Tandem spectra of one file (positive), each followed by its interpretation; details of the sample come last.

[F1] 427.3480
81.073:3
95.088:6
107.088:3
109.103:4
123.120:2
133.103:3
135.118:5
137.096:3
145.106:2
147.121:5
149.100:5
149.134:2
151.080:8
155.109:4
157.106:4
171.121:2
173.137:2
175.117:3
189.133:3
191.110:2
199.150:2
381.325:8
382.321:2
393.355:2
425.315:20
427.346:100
By mass alone: 149.134 C11H17+, 135.118 C10H15+. RT = 7.9 min

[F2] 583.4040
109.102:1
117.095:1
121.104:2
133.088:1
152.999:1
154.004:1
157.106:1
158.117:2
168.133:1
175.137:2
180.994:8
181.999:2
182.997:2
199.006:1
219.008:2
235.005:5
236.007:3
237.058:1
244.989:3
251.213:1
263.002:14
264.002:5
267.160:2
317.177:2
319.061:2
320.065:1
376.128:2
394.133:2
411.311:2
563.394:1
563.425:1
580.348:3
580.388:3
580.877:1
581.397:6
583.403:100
By mass alone: 109.102 C8H13+. RT = 8.1 min

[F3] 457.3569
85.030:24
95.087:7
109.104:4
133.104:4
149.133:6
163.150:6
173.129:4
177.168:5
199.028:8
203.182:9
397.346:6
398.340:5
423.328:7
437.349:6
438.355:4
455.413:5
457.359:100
Neutral losses: HF to 437.349. By mass alone: 149.133 C11H17+. RT = 8.1 min

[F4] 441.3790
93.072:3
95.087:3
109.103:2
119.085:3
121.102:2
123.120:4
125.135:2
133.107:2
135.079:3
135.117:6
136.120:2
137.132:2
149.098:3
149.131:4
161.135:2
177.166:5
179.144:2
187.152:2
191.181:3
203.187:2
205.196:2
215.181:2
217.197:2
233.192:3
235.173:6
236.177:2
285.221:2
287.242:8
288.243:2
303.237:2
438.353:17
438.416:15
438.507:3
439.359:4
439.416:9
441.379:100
By mass alone: 137.132 C10H17+, 135.117 C10H15+, 121.102 C9H13+, 119.085 C9H11+, 95.087 C7H11+. RT = 8.8 min

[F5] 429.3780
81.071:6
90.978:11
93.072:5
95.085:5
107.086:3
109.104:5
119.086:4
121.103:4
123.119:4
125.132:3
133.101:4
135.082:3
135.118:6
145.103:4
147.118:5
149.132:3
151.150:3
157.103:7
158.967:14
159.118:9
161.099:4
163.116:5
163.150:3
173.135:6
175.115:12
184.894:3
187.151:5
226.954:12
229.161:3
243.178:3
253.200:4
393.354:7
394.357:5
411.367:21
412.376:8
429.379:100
Neutral losses: H2O to 411.367. By mass alone: 159.118 C12H15+, 149.132 C11H17+, 135.118 C10H15+, 133.101 C10H13+, 125.132 C9H17+, 119.086 C9H11+, 107.086 C8H11+, 95.085 C7H11+. RT = 9.4 min

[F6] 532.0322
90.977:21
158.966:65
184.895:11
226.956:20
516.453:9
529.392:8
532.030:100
Likely inorganic or metal-containing ion. RT = 9.5 min

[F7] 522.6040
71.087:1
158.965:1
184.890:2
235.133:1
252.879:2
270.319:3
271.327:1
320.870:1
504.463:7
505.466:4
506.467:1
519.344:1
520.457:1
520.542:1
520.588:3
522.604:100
Likely inorganic or metal-containing ion. A better scan would help confirm this. RT = 9.8 min

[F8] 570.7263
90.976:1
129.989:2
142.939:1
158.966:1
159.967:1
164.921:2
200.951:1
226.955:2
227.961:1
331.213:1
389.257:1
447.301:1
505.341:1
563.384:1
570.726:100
Likely inorganic or metal-containing ion. RT = 10.0 min

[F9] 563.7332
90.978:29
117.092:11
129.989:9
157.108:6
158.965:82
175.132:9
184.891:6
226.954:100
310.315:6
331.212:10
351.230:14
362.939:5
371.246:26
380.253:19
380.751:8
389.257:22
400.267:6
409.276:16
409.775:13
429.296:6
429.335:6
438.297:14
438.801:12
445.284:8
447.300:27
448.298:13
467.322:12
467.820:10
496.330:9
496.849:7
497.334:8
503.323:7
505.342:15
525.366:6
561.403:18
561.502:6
By mass alone: 157.108 C6H13N4O+, 117.092 C6H13O2+. RT = 10.0 min

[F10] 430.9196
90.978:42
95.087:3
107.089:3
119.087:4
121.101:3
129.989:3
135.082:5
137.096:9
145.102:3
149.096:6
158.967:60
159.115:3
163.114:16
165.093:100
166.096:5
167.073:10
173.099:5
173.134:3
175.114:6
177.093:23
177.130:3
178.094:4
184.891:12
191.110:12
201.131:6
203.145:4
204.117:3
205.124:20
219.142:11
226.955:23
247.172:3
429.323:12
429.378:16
Reads as salt cluster ion (C6O6F9Na4+). RT = 10.2 min

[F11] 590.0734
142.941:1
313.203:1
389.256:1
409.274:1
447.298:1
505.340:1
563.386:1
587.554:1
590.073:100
Likely inorganic or metal-containing ion. A better scan would help confirm this. RT = 10.2 min

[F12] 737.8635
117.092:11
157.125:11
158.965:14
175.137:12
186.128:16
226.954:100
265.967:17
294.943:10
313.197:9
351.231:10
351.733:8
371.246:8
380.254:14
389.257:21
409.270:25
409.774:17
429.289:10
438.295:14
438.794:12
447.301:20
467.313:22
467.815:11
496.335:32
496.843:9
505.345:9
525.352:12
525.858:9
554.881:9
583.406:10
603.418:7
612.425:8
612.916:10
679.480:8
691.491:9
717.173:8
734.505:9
By mass alone: 117.092 C6H13O2+. RT = 10.3 min

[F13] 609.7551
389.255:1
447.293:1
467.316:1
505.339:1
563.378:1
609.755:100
Likely inorganic or metal-containing ion. A better scan would help confirm this. RT = 10.5 min

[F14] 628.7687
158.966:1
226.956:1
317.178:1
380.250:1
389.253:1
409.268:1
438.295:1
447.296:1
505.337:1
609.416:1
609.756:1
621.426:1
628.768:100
Likely inorganic or metal-containing ion. A better scan would help confirm this. RT = 10.6 min

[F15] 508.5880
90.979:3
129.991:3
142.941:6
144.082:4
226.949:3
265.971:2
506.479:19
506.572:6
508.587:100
Likely inorganic or metal-containing ion. A better scan would help confirm this. RT = 10.7 min

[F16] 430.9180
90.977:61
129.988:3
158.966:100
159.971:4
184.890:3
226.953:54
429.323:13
Reads as salt cluster ion (C6H6O12Na7+). RT = 10.9 min

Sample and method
Organism: Homo sapiens
Mass spectrometer: impact
Method: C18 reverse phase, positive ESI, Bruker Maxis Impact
Clinical group: healthy
Material: feces
Extract: methanol-water (1:1)
Title: SEED Grants - - Fecal
Accession: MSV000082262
